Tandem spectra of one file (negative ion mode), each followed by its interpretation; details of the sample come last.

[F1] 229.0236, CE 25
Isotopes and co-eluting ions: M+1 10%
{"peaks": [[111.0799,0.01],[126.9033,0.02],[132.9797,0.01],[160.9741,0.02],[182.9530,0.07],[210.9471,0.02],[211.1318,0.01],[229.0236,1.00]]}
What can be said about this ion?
Reads as inorganic or metal-containing ion. Elutes at 8.6 min.

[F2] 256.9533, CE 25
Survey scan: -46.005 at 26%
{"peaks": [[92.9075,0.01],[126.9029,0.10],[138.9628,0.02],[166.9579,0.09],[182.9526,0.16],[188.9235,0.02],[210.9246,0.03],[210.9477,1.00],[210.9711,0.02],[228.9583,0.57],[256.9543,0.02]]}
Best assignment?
Reads as inorganic or metal-containing ion. Elutes at 8.5 min.

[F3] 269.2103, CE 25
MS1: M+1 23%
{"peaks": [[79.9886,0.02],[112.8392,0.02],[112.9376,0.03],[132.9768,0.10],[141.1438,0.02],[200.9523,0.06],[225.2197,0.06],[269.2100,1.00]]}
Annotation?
Ion formula C16H29O3-; adduct and structure open. A better scan would help confirm this. Elutes at 8.5 min.

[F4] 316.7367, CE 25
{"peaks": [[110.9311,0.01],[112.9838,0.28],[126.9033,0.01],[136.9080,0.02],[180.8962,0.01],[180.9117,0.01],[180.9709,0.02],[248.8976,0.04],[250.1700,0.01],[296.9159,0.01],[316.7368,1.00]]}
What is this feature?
Reads as inorganic or metal-containing ion. The spectrum may be mixed. Elutes at 8.6 min.

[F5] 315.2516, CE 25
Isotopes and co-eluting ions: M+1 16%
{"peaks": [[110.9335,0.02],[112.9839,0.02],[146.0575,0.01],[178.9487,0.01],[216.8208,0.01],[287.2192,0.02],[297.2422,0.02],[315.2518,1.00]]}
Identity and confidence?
Ion formula C18H35O4-; adduct and structure open. A better scan would help confirm this. Elutes at 8.6 min.

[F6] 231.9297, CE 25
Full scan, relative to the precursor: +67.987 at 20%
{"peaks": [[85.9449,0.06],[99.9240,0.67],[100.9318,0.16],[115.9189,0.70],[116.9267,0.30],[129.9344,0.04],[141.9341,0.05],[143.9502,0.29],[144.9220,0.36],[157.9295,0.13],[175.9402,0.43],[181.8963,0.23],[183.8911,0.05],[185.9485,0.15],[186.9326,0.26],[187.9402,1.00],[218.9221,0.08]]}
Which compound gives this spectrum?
Reads as inorganic or metal-containing ion. Elutes at 8.6 min.

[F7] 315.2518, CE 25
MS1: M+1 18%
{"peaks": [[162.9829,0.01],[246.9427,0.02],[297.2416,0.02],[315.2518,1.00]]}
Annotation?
C18H35O4-; most likely C18H36O4 as [M-H]-. No structure assigned. Elutes at 8.5 min.

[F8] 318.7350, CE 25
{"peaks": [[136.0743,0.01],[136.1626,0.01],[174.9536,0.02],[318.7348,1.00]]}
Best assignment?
Reads as inorganic or metal-containing ion. A better scan would help confirm this. Elutes at 8.6 min.

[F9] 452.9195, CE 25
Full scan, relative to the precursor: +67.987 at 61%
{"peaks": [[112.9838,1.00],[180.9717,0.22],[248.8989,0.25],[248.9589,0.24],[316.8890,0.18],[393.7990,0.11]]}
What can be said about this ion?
Reads as inorganic or metal-containing ion. Elutes at 8.6 min.

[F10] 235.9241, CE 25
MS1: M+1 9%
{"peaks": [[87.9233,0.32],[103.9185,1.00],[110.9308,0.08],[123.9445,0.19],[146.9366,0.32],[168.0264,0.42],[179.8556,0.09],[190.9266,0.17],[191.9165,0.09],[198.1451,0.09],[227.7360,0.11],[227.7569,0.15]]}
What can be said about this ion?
Reads as inorganic or metal-containing ion. Elutes at 8.6 min.

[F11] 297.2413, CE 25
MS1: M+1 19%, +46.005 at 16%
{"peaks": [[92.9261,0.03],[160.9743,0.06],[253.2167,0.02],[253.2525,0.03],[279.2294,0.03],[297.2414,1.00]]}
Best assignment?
Ion formula probably C18H33O3-. Elutes at 8.6 min.

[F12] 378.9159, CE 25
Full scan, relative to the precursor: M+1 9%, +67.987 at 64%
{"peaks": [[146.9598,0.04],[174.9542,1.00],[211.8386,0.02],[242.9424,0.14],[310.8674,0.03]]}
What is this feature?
Reads as inorganic or metal-containing ion. Elutes at 8.5 min.

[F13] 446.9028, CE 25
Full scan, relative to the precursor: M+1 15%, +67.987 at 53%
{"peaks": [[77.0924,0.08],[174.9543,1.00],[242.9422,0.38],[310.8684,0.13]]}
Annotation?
Reads as inorganic or metal-containing ion. Elutes at 8.6 min.

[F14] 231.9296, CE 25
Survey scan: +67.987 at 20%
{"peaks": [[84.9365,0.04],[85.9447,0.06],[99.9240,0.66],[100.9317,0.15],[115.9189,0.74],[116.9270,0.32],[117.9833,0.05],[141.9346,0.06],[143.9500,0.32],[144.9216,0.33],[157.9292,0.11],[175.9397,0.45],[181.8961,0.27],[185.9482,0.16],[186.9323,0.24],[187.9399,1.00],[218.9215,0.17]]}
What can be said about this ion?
Reads as inorganic or metal-containing ion. Elutes at 8.5 min.

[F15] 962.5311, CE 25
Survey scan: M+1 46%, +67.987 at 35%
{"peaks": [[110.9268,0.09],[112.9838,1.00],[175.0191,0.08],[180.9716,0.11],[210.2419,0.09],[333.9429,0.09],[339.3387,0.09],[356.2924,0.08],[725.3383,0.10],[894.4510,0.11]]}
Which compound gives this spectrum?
Ion formula probably C49H82NNaO14P-. This ion alone may not settle the call. Elutes at 8.5 min.
Annotated peaks: 356.2924 = C24H38NO-; 333.9429 = C5H5NO14P-; 112.9838 = C2H2NaO4-

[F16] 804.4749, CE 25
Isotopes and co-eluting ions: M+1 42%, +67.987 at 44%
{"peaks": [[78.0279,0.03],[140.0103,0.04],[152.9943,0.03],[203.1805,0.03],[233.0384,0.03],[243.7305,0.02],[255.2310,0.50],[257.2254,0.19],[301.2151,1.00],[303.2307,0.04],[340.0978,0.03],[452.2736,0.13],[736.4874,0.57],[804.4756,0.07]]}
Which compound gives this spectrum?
Probably PE 36:5, C41H72NO8P, as [M-H+HCOONa]-. This ion alone may not settle the call. Elutes at 8.5 min.
Annotated peaks: 804.4756 = C42H72NNaO10P- precursor; 736.4874 = C41H71NO8P- (CHNaO2 lost); 301.2151 = C20H29O2-; 257.2254 = C19H29-; 255.2310 = C16H31O2-

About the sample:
Sample origin: Mus musculus
Acquired on: Thermo Q Exactive Plus Orbitrap
Study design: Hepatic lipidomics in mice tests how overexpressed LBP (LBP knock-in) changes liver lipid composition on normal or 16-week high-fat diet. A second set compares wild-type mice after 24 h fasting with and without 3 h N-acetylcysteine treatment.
Material: liver
Method: negative mode, reversed phase C18
Treatment: normal diet
Genotype: LBP overexpression knock-in (LBP KI/KI)
Time: 16 weeks
Data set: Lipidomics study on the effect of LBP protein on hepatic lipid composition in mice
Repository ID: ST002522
